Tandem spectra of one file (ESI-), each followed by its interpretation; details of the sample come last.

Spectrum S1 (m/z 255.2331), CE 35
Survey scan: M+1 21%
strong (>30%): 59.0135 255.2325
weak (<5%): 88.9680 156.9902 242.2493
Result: Likely formula C16H32O2 ([M-H]-, ion C16H31O2-). It comes off at 1048 s.
Structure candidates for C16H32O2 [M-H]-, most likely first: 25% Tetradecyl acetate, CCCCCCCCCCCCCCOC(C)=O | 5% tetradecan-2-yl acetate, CCCCCCCCCCCCC(C)OC(C)=O | 4% tetradecan-6-yl acetate, CCCCCCCCC(CCCCC)OC(C)=O | 3% tetradecan-7-yl acetate, CCCCCCCC(CCCCCC)OC(C)=O | 63% other
Peaks: 255.2325 = C16H31O2- (precursor) | 59.0135 = C2H3O2-

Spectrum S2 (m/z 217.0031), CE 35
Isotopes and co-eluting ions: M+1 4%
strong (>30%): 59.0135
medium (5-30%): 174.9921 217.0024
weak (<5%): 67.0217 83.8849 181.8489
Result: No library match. Tentative formulas, best first: C4H11O6P2-, score 0.27. Losses from the precursor: C2H2O to 174.9921. It comes off at 1049 s.

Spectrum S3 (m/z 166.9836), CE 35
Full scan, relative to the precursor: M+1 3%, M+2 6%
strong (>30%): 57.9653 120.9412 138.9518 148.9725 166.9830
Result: Reads as inorganic or metal-containing ion. It comes off at 1049 s.

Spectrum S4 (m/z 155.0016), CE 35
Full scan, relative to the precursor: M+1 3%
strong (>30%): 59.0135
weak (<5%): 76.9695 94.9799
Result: Ion formula probably C3H7O5S-. This spectrum alone may not be enough to confirm it. It comes off at 1049 s.
Structure candidates for C3H8O5S [M-H]-, most likely first: 45% LLQ, O=S(=O)(O)CC(O)CO | 3% 2,2-dihydroxypropane-1-sulfonic acid, CC(O)(O)CS(=O)(=O)O | 52% other
Peaks: 59.0135 = C2H3O2-

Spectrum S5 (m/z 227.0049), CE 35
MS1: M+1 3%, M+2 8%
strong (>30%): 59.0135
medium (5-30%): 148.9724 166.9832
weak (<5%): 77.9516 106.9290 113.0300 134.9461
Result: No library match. Tentative formulas, best first: C8H8N2O2PS-, score 0.20; C6H11O5S2-, score 0.16. Losses from the precursor: C2H4O2 to 166.9832. It comes off at 1049 s.

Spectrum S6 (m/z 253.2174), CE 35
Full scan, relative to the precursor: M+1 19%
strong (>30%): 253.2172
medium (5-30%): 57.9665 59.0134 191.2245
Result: Ion formula probably C16H29O2-. It comes off at 1049 s.

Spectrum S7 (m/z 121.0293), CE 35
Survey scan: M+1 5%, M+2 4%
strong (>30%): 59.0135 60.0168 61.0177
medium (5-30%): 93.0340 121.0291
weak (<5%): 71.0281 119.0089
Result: Likely formula C7H6O2 ([M-H]-, ion C7H5O2-). It comes off at 1049 s.

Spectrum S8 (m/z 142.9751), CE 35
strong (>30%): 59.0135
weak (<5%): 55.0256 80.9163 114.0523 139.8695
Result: Ion formula probably C2H4ClO5-. This ion alone may not settle the call. The spectrum may be mixed. It comes off at 1050 s.

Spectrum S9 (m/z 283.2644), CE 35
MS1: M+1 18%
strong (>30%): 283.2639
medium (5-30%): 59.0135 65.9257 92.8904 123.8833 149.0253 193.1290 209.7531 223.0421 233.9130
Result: Ion formula probably C18H35O2-. It comes off at 1050 s.

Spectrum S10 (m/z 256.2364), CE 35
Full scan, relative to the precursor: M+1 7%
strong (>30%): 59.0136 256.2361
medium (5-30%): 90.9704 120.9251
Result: Likely formula C16H32O2 ([M-H]-, ion C16H31O2-). What was isolated is the M+1 isotope of that ion. It comes off at 1050 s.

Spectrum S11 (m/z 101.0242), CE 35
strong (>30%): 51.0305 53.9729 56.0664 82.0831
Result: Ion formula probably C4H5O3-. This scan alone may not settle the call. Some main peaks are unassigned, so the spectrum may be mixed. It comes off at 1051 s.

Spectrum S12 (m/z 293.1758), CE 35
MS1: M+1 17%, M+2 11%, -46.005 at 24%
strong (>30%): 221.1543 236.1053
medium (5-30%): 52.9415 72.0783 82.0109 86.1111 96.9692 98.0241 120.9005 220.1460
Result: Composition C17H25O4-; not identified further. This scan alone may not settle the call. It comes off at 1052 s.
Peaks: 236.1053 = C13H16O4-• | 221.1543 = C14H21O2- | 220.1460 = C14H20O2-•

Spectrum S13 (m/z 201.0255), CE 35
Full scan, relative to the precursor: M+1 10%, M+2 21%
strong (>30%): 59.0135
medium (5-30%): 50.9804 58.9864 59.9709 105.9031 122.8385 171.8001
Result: Reads as inorganic or metal-containing ion. It comes off at 1052 s.

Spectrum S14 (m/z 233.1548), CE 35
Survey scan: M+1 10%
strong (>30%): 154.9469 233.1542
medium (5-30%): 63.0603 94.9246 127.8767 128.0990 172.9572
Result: Ion formula probably C15H21O2-. This scan alone may not settle the call. Some main peaks are unassigned, so the spectrum may be mixed. It comes off at 1052 s.

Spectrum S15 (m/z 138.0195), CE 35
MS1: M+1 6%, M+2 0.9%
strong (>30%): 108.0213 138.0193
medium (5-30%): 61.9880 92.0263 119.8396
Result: Composition C6H4NO3-; not identified further. It comes off at 1053 s.

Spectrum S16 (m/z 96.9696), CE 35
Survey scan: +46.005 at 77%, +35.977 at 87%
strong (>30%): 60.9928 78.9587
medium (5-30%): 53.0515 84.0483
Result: Likely formula CH3ClO3 ([M-H]-, ion CH2ClO3-). This scan alone may not settle the call. It comes off at 1054 s.
Structure candidates, most likely first: 28% chloromethanetriol, OC(O)(O)Cl as [M-H]- | 5% Carbonic acid, O=C(O)O as [M+Cl]- | 3% dihydroxymethyl hypochlorite, OC(O)OCl as [M-H]- | 64% other
Peaks: 78.9587 = CClO2- | 60.9928 = CHO3-

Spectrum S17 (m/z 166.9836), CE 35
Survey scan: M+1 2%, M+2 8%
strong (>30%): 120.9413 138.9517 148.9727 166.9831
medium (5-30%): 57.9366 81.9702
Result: Reads as inorganic or metal-containing ion. It comes off at 1054 s.

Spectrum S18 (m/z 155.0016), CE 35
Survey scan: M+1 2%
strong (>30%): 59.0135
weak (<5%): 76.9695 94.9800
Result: Ion formula probably C3H7O5S-. This spectrum alone may not be enough to confirm it. It comes off at 1054 s.
Structure candidates for C3H8O5S [M-H]-, most likely first: 45% LLQ, O=S(=O)(O)CC(O)CO | 3% 2,2-dihydroxypropane-1-sulfonic acid, CC(O)(O)CS(=O)(=O)O | 52% other
Peaks: 59.0135 = C2H3O2-

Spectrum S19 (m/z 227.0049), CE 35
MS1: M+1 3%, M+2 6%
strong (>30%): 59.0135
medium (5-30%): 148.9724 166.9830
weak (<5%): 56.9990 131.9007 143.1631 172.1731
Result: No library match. Formula: undetermined. Losses from the precursor: C2H4O2 to 166.9830. It comes off at 1054 s.

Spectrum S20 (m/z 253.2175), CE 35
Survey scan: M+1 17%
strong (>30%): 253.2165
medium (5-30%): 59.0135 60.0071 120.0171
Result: Ion formula probably C16H29O2-. It comes off at 1054 s.

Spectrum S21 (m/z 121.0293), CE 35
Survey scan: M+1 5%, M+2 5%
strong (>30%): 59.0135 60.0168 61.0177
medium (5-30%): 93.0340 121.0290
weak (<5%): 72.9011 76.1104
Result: Likely formula C7H6O2 ([M-H]-, ion C7H5O2-). It comes off at 1054 s.

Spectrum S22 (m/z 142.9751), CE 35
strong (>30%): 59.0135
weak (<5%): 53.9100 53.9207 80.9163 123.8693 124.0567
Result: Ion formula probably C2H4ClO5-. This ion alone may not settle the call. The spectrum may be mixed. It comes off at 1055 s.

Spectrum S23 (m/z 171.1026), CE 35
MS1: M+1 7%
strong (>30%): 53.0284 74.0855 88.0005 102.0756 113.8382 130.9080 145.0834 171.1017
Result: Ion formula probably C9H15O3-. Some main peaks are unassigned, so the spectrum may be mixed. It comes off at 1058 s.

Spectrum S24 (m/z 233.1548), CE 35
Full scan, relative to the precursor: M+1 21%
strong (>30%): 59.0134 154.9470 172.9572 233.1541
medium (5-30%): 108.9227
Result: Composition C15H21O2-; not identified further. This scan alone may not settle the call. Some main peaks are unassigned, so the spectrum may be mixed. It comes off at 1058 s.

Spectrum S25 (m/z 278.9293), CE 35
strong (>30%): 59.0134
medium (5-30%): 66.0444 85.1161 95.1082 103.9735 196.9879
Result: Likely salt cluster ion: C4H6O8ClNaK-. This scan alone may not settle the call. It comes off at 1058 s.

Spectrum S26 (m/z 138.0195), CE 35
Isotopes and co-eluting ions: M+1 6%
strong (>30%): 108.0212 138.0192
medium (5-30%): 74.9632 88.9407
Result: Likely formula C6H5NO3 ([M-H]-, ion C6H4NO3-). It comes off at 1059 s.

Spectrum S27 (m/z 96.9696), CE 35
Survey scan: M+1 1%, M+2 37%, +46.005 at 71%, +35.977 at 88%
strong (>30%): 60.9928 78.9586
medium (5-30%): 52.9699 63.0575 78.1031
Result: Likely formula CH3ClO3 ([M-H]-, ion CH2ClO3-). This scan alone may not settle the call. It comes off at 1059 s.
Structure candidates, most likely first: 28% chloromethanetriol, OC(O)(O)Cl as [M-H]- | 5% Carbonic acid, O=C(O)O as [M+Cl]- | 3% dihydroxymethyl hypochlorite, OC(O)OCl as [M-H]- | 64% other
Peaks: 78.9586 = CClO2- | 60.9928 = CHO3-

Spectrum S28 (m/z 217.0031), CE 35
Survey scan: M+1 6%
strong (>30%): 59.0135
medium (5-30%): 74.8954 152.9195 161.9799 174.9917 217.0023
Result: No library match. Formula: undetermined. Losses from the precursor: C2H2O to 174.9917. It comes off at 1059 s.

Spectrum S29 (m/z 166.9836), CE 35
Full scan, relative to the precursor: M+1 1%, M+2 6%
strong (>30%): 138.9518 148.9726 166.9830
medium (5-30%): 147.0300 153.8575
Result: Reads as inorganic or metal-containing ion. It comes off at 1059 s.

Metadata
Source: Vibrio cholerae
MS platform: Thermo Fusion Orbitrap
Material: bacterial cells
Method: hilic neg
Strain: N16961 background
This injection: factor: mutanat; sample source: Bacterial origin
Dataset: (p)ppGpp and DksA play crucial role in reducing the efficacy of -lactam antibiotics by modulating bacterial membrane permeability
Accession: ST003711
